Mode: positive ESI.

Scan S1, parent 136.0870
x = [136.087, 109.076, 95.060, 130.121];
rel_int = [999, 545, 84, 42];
assignment = ["C7H10N3+ precursor", "C6H9N2+", "C5H7N2+", ""]
Annotation: Likely formula C7H9N3 ([M+H]+, ion C7H10N3+). (p = 0.86). Elutes at 695 s.
Structure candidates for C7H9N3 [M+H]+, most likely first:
- 6,7-dihydro-5H-cyclopenta[d]pyrimidin-4-amine, Nc1ncnc2c1CCC2 0.24
- 2,6-dimethyl-5-methylidenepyrimidin-4-imine, C=C1C(=N)N=C(C)N=C1C 0.03
- none of these 0.73

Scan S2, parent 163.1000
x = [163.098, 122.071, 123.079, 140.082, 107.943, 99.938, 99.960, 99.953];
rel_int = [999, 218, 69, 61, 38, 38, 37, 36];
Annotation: By mass alone: 122.071 C6H8N3+. Elutes at 675 s.

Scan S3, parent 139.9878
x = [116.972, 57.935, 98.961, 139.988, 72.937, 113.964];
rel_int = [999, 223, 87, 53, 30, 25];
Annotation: Reads as inorganic or metal-containing ion. (p = 0.80). Elutes at 668 s.

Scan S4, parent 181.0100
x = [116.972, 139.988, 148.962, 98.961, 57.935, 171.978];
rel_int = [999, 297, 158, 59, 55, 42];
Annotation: Reads as inorganic or metal-containing ion. (p = 0.80). Elutes at 662 s.

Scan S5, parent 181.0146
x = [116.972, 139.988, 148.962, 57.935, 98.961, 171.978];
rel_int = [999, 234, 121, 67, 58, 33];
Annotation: Reads as inorganic or metal-containing ion. (p = 0.80). Elutes at 693 s.

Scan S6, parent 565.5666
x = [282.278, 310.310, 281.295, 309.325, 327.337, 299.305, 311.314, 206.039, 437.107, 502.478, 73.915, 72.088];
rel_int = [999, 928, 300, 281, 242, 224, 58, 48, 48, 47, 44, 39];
assignment = ["C18H36NO+", "C20H40NO+", "C18H37N2+", "", "C20H43N2O+", "C18H39N2O+", "", "", "", "", "", ""]
Annotation: [M+H]+ of C36H72N2O2; probably N-[2-(hexadecanoylamino)ethyl]octadecanamide, CCCCCCCCCCCCCCCCCC(=O)NCCNC(=O)CCCCCCCCCCCCCCC or a near isomer. Likely class: Fatty Acyls. (p = 0.73). Elutes at 643 s.
Structure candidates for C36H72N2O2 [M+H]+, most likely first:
- N-[2-(hexadecanoylamino)ethyl]octadecanamide, CCCCCCCCCCCCCCCCCC(=O)NCCNC(=O)CCCCCCCCCCCCCCC 0.73
- none of these 0.27

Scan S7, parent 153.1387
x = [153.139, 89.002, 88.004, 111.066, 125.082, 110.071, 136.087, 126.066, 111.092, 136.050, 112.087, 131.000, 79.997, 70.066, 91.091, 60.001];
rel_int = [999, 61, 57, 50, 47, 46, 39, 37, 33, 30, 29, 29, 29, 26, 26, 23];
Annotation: Best ion formula, uncertain: C9H17N2+. A better scan would help confirm this. Elutes at 687 s.

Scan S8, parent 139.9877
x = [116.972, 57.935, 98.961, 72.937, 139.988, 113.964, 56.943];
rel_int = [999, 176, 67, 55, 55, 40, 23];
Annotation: Reads as inorganic or metal-containing ion. (p = 0.80). Elutes at 638 s.

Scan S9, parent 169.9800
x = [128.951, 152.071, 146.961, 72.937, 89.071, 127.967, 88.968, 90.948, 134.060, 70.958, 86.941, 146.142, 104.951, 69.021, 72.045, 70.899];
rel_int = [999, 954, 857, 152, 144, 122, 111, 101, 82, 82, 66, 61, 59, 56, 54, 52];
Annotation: Reads as inorganic or metal-containing ion. (p = 0.80). Elutes at 640 s.

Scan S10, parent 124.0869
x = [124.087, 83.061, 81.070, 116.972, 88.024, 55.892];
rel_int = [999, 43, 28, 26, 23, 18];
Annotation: The ion is C6H10N3+. Elutes at 643 s.

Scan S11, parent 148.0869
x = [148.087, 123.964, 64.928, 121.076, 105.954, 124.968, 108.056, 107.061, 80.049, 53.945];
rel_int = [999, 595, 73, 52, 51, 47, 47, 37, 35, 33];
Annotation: Likely formula C8H9N3 ([M+H]+, ion C8H10N3+). Elutes at 684 s.

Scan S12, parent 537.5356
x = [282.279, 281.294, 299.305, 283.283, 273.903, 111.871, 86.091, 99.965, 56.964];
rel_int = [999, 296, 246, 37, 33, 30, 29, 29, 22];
assignment = ["C18H36NO+", "C18H37N2+", "C18H39N2O+", "", "", "", "", "", ""]
Annotation: [M+H]+ of C34H68N2O2; a weak lead is N-[2-(hexadecanoylamino)ethyl]hexadecanamide, CCCCCCCCCCCCCCCC(=O)NCCNC(=O)CCCCCCCCCCCCCCC or something close to it. Likely class: Fatty Acyls. (p = 0.68). Elutes at 694 s.
Structure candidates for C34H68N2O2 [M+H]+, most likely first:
- N-[2-(hexadecanoylamino)ethyl]hexadecanamide, CCCCCCCCCCCCCCCC(=O)NCCNC(=O)CCCCCCCCCCCCCCC 0.68
- none of these 0.32

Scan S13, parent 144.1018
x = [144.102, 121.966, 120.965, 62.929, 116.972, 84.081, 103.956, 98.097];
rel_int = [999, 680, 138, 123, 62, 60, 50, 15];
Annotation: Best ion formula, uncertain: C7H14NO2+. Elutes at 625 s.

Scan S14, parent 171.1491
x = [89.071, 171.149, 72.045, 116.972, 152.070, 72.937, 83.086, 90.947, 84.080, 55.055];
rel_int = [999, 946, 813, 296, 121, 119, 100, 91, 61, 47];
assignment = ["C3H9N2O+", "C9H19N2O+ precursor", "C3H6NO+", "", "", "", "C6H11+", "", "C5H10N+", "C4H7+"]
Annotation: [M+H]+ of C9H18N2O; best candidate, uncertain: 3-Cyclohexyl-1,1-dimethylurea, CN(C)C(=O)NC1CCCCC1. (p = 0.58). Elutes at 631 s.
Structure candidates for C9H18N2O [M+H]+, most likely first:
- 3-Cyclohexyl-1,1-dimethylurea, CN(C)C(=O)NC1CCCCC1 0.58
- none of these 0.42

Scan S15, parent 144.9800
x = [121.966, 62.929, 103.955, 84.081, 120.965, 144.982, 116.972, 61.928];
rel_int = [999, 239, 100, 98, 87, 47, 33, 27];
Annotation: Reads as inorganic or metal-containing ion. (p = 0.80). Elutes at 620 s.

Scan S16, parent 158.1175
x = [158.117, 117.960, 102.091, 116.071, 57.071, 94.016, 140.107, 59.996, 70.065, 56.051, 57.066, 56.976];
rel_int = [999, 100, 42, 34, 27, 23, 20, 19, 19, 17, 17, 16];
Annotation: Likely formula C8H15NO2 ([M+H]+, ion C8H16NO2+). Elutes at 630 s.

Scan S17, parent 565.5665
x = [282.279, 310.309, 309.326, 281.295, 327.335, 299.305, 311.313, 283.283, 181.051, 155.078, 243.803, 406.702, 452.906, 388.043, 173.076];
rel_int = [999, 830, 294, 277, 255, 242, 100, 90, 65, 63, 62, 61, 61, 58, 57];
assignment = ["C18H36NO+", "", "C20H41N2+", "C18H37N2+", "", "C18H39N2O+", "", "", "", "", "", "", "", "", ""]
Annotation: [M+H]+ of C36H72N2O2; a weak lead is N-[2-(hexadecanoylamino)ethyl]octadecanamide, CCCCCCCCCCCCCCCCCC(=O)NCCNC(=O)CCCCCCCCCCCCCCC or something close to it. A better scan would help confirm this. (p = 0.67). Elutes at 613 s.
Structure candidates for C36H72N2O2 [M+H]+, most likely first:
- N-[2-(hexadecanoylamino)ethyl]octadecanamide, CCCCCCCCCCCCCCCCCC(=O)NCCNC(=O)CCCCCCCCCCCCCCC 0.67
- none of these 0.33

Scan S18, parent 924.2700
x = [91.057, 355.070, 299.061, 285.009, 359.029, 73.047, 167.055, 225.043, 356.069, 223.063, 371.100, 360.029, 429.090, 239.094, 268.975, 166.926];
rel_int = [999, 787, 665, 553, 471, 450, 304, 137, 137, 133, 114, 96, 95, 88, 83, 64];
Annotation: Reads as siloxane background ion. (p = 0.95). Elutes at 614 s.

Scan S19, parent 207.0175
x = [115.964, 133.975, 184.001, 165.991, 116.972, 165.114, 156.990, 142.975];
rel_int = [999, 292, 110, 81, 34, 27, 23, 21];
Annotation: Reads as inorganic or metal-containing ion. A better scan would help confirm this. (p = 0.78). Elutes at 642 s.

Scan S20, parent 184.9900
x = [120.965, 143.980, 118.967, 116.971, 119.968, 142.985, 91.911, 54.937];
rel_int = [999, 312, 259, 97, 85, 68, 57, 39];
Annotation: Reads as inorganic or metal-containing ion. (p = 0.80). Elutes at 637 s.

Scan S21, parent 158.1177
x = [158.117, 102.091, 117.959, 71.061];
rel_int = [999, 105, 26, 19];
assignment = ["C8H16NO2+ precursor", "C5H12NO+", "", ""]
Annotation: Likely formula C8H15NO2 ([M+H]+, ion C8H16NO2+). (p = 0.82). Elutes at 690 s.

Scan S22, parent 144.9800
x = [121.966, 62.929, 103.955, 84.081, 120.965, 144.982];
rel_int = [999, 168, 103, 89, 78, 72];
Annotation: Reads as inorganic or metal-containing ion. A better scan would help confirm this. (p = 0.78). Elutes at 652 s.

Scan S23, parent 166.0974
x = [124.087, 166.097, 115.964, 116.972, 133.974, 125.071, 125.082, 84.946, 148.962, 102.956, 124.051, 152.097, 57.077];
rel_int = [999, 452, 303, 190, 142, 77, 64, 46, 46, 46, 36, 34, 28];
assignment = ["C6H10N3+", "C8H12N3O+ precursor", "", "", "", "C6H9N2O+", "", "", "", "", "", "", ""]
Annotation: Likely formula C8H11N3O ([M+H]+, ion C8H12N3O+). A better scan would help confirm this. (p = 0.88). Elutes at 669 s.

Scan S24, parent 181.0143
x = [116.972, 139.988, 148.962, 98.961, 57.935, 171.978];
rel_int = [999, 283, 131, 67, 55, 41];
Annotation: Reads as inorganic or metal-containing ion. (p = 0.80). Elutes at 632 s.

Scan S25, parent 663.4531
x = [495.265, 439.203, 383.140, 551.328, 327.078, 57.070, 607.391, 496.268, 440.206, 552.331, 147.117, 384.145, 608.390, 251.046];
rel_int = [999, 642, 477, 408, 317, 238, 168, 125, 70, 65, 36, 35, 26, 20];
assignment = ["C30H40O4P+", "C26H32O4P+", "C22H24O4P+", "C34H48O4P+", "C18H16O4P+", "C4H9+ (piece *C(C)(C)C)", "C38H56O4P+", "", "", "", "", "", "", ""]
Annotation: Likely Tris(2,4-di-tert-butylphenyl)phosphate, CC(C)(C)c1ccc(OP(=O)(Oc2ccc(C(C)(C)C)cc2C(C)(C)C)Oc2ccc(C(C)(C)C)cc2C(C)(C)C)c(C(C)(C)C)c1 (C42H63O4P, [M+H]+). (p = 0.82). Elutes at 637 s.
Structure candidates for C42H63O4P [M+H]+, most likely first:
- Tris(2,4-di-tert-butylphenyl)phosphate, CC(C)(C)c1ccc(OP(=O)(Oc2ccc(C(C)(C)C)cc2C(C)(C)C)Oc2ccc(C(C)(C)C)cc2C(C)(C)C)c(C(C)(C)C)c1 0.82
- none of these 0.18

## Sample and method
Source given for the study: C57BL/6N
Mass spectrometer: Q Exactive
Sample metadata: extract: methanol-water (1:1); time: pre sleep deprivation; method: C18 reverse phase, positive mode, Q Exactive; latitude and longitude as deposited: 42.06 N, 87.67 W; material: control food
Data set: ONR Primary - Stool
Keywords: sleep, GNPS, ONR, Stool, Metabolomics
Repository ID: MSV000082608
